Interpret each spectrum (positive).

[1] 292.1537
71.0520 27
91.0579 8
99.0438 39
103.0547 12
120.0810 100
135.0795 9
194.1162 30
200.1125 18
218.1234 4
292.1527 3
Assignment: Ion C16H22NO4+, likely [M+H]+ of C16H21NO4; structure open. tR 1100 s.
Peak assignments: 99.0438 C5H7O2+ (C11H15NO2 lost); 103.0547 C8H7+ (C8H15NO4 lost); 120.0810 C8H10N+ (C8H12O4 lost); 135.0795 C9H11O+ (C7H11NO3 lost); 292.1527 C16H22NO4+ (precursor)
Possible structures for C16H21NO4 [M+H]+ (probability): 0.17 CCOC(=O)C(Cc1ccccc1)NC(=O)CCC(C)=O (in silico); 0.83 something else

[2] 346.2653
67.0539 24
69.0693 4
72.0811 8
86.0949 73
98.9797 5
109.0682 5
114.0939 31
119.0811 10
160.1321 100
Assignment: Low-mass fragments fit 119.0811 C4H11N2O2+, 72.0811 C4H10N+, 67.0539 C5H7+. tR 1103 s.

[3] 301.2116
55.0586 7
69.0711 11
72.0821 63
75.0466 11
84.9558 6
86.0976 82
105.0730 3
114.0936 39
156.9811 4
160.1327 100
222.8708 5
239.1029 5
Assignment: Tentative formulas, best first: C15H29N2O4+ (57% of fragment height). The first would be C15H28N2O4 as [M+H]+. Assuming C15H29N2O4+: main product ions: 160.1327 C8H18NO2+, 86.0976 C5H12N+, 72.0821 C4H10N+, 69.0711 C5H9+. tR 1103 s.

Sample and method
Source given for the study: vinegar
MS platform: Agilent 5977B,  TripleTOF5600
Sample: material: commercial vinegar
Study: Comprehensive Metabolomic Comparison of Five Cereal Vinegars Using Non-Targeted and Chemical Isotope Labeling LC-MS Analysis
Keywords: GC-MS, LC-MS
